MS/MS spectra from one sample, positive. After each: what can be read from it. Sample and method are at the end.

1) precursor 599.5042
- strong (>15%): 313.2732 [C19H37O3+] 599.5024 [C39H67O4+ precursor]
- weak (<15%): 57.0703 [C4H9+] 67.0544 [C5H7+] 71.0852 [C5H11+] 81.0702 [C6H9+] 85.1011 [C6H13+] 91.0544 [C7H7+] 95.0848 [C7H11+] 203.1789 [C15H23+]
ID: Best ion formula, uncertain: C39H67O4+. (p = 0.69).

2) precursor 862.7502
- strong (>15%): 243.2103 [C18H27+] 261.2215 [C18H29O+] 545.4551 [C35H61O4+] 549.4868 [C35H65O4+] 571.4695 573.4877 [C37H65O4+] 599.5032 809.6975 827.7079 828.7120
ID: Composition C53H100NO7+; not identified further. (p = 0.94).

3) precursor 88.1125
- strong (>15%): 41.0390 [C3H5+] 43.0546 [C3H7+] 44.0503 [C2H6N+] 46.0656 [C2H8N+] 88.1118 [C5H14N+ precursor]
- weak (<15%): 43.0178 60.0812 [C3H10N+]
ID: Likely formula C5H13N ([M+H]+, ion C5H14N+). (p = 0.89).
Candidates for C5H13N [M+H]+, with the chance of each: N-ethylpropan-1-amine, CCCNCC: 0.16; N,N-dimethylpropan-1-amine, CCCN(C)C: 0.08; N-ethylpropan-2-amine, CCNC(C)C: 0.04; methanidyl-methyl-propan-2-ylazanium, [CH2-][NH+](C)C(C)C: 0.03; not listed: 0.69

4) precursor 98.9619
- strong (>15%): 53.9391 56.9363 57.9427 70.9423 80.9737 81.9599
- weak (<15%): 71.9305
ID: Likely inorganic or metal-containing ion. (p = 0.80).

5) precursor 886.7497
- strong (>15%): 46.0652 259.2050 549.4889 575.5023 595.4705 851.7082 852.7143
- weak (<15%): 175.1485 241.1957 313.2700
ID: Composition C55H100NO7+; not identified further.

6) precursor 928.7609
- strong (>15%): 293.2101 [C18H29O3+] 601.5173 [C39H69O4+] 629.4771 [C39H65O6+] 631.4904
- weak (<15%): 46.0651 602.5205 630.4788 632.4940 893.7223 [C57H97O7+] 928.7479
ID: Composition C57H102NO8+; not identified further. (p = 0.99).

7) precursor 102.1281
- strong (>15%): 41.0389 [C3H5+] 46.0656 [C2H8N+] 58.0657 [C3H8N+] 74.0964 [C4H12N+] 102.1274 [C6H16N+ precursor]
- weak (<15%): 44.0499 [C2H6N+] 57.9339 72.0808 [C4H10N+] 73.9370
ID: Likely Triethylamine, CCN(CC)CC (C6H15N, [M+H]+). (p = 0.80).
Candidates for C6H15N [M+H]+, with the chance of each: Triethylamine, CCN(CC)CC: 0.80; not listed: 0.20

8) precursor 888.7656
- strong (>15%): 261.2207 [C18H29O+] 571.4698 [C37H63O4+] 575.5023 [C37H67O4+] 599.5018 [C39H67O4+] 853.7245 [C55H97O6+] 854.7289
- weak (<15%): 46.0657 243.2103 [C18H27+] 573.4843 597.4860
ID: Likely formula C55H98O7 ([M+NH4]+, ion C55H102NO7+). (p = 0.94).

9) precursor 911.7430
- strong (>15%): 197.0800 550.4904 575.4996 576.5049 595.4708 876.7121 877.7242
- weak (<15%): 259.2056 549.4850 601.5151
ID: No formula scored well. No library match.

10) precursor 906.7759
- strong (>15%): 184.0733 [C9H12O4+•] 277.2157 [C18H29O2+] 467.3697 493.3860 507.4024 [C31H55O5+] 533.4183 [C33H57O5+] 577.5179 [C37H69O4+] 589.4820 [C37H65O5+] 615.4962 871.7354 [C55H99O7+]
ID: Best ion formula, uncertain: C55H104NO8+.

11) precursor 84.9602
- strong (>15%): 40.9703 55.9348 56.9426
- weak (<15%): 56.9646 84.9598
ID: Likely inorganic or metal-containing ion. (p = 0.80).

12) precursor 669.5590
- strong (>15%): 369.3508 [C27H45+] 669.5589 [C45H74NaO2+ precursor]
- weak (<15%): 81.0697 [C6H9+] 135.1163 [C10H15+] 147.1158 [C11H15+] 149.1318 [C11H17+] 161.1316 [C12H17+] 175.1480 [C13H19+] 301.2155 [C20H29O2+] 370.3533
ID: Best ion formula, uncertain: C45H74NaO2+. The call may need more than this one scan. (p = 0.60).

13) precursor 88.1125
- strong (>15%): 41.0389 [C3H5+] 43.0547 [C3H7+] 44.0501 [C2H6N+] 46.0654 [C2H8N+]
- weak (<15%): 55.9352 58.0644 [C3H8N+] 60.0811 [C3H10N+] 88.1127 [C5H14N+ precursor]
ID: Likely formula C5H13N ([M+H]+, ion C5H14N+). (p = 0.89).
Candidates for C5H13N [M+H]+, with the chance of each: N-ethylpropan-1-amine, CCCNCC: 0.16; N,N-dimethylpropan-1-amine, CCCN(C)C: 0.08; N-ethylpropan-2-amine, CCNC(C)C: 0.04; methanidyl-methyl-propan-2-ylazanium, [CH2-][NH+](C)C(C)C: 0.03; not listed: 0.69

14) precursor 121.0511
- strong (>15%): 94.0402 [C4H4N3+] 121.0505 [C5H5N4+ precursor]
- weak (<15%): 67.0294 [C3H3N2+]
ID: Likely Purine, c1ncc2nc[nH]c2n1 (C5H4N4, [M+H]+). (p = 0.86).
Candidates for C5H4N4 [M+H]+, with the chance of each: Purine, c1ncc2nc[nH]c2n1: 0.86; not listed: 0.14

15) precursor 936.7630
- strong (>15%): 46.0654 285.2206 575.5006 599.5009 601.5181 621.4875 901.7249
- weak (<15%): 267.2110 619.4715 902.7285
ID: Mass differences fit H2O + NH3 to 901.7249. Low-mass fragments fit 46.0654 C2H8N+. No formula scored well. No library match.

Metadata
Species: Homo sapiens
MS platform: 6545 Q-TOF LC/MS
Dose: 40 uL injection
Data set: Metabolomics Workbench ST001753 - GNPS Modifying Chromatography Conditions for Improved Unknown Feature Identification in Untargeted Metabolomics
